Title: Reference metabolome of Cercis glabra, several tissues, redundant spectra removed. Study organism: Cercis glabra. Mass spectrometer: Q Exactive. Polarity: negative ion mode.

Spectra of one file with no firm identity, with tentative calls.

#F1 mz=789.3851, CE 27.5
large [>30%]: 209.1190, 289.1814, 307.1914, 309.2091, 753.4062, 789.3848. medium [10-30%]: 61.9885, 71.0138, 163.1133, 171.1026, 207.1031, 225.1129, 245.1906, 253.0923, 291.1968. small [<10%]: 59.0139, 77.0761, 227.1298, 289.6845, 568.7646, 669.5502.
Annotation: Fragments with one fitting formula: 163.1133 C11H15O-, 71.0138 C3H3O2-, 59.0139 C2H3O2-.

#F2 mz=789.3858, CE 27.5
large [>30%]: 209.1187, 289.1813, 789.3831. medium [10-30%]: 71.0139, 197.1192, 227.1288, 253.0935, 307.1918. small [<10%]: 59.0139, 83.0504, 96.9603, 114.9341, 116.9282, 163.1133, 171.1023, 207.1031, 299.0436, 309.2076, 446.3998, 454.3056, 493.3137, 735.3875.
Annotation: Fragments with one fitting formula: 163.1133 C11H15O-, 71.0139 C3H3O2-, 59.0139 C2H3O2-.

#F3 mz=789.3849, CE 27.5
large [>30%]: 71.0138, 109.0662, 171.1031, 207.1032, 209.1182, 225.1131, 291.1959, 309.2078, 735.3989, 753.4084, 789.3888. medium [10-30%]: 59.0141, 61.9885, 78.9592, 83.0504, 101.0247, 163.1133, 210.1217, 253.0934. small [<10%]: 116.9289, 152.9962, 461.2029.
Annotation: Precursor loses HCl to 753.4084. Fragments with one fitting formula: 171.1031 C9H15O3-, 163.1133 C11H15O-, 109.0662 C7H9O-, 101.0247 C4H5O3-, 83.0504 C5H7O-, 71.0138 C3H3O2-, 59.0141 C2H3O2-.

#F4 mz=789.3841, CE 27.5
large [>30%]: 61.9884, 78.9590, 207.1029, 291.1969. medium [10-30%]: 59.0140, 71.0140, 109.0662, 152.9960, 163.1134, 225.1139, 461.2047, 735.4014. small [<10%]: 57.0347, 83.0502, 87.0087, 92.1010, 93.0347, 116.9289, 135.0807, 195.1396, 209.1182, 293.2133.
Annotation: Fragments with one fitting formula: 163.1134 C11H15O-, 109.0662 C7H9O-, 93.0347 C6H5O-, 83.0502 C5H7O-, 71.0140 C3H3O2-, 59.0140 C2H3O2-.

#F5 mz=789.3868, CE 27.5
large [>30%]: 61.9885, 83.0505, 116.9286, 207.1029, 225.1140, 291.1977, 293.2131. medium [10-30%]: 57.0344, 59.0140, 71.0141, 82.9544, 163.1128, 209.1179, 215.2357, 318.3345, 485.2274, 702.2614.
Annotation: Fragments with one fitting formula: 163.1128 C11H15O-, 83.0505 C5H7O-, 71.0141 C3H3O2-, 59.0140 C2H3O2-, 57.0344 C3H5O-.

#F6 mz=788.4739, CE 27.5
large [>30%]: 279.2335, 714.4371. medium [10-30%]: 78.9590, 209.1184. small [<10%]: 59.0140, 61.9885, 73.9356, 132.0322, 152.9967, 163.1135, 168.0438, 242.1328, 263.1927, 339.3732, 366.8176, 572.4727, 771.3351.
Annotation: A weak lead: PC 30:4;O2, C38H68NO10P, [M+CH3COO]-. (p = 0.52).
Peaks: 714.4371 C37H65NO10P-; 279.2335 C18H31O2-; 209.1184 C12H17O3-; 78.9590 O3P-; 59.0140 C2H3O2-

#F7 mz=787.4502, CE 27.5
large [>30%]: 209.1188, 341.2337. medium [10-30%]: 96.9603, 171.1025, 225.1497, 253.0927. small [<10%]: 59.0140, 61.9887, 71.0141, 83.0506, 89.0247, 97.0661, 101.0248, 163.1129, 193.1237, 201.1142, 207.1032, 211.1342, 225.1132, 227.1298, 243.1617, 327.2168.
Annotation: Fragments with one fitting formula: 163.1129 C11H15O-, 101.0248 C4H5O3-, 83.0506 C5H7O-, 71.0141 C3H3O2-, 59.0140 C2H3O2-.

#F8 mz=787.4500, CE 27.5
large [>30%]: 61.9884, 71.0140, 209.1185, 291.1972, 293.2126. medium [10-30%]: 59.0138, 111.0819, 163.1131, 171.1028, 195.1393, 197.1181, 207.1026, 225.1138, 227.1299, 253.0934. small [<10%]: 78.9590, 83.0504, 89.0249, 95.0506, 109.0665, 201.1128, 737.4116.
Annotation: Fragments with one fitting formula: 171.1028 C9H15O3-, 163.1131 C11H15O-, 111.0819 C7H11O-, 109.0665 C7H9O-, 89.0249 C3H5O3-, 83.0504 C5H7O-, 71.0140 C3H3O2-, 59.0138 C2H3O2-.
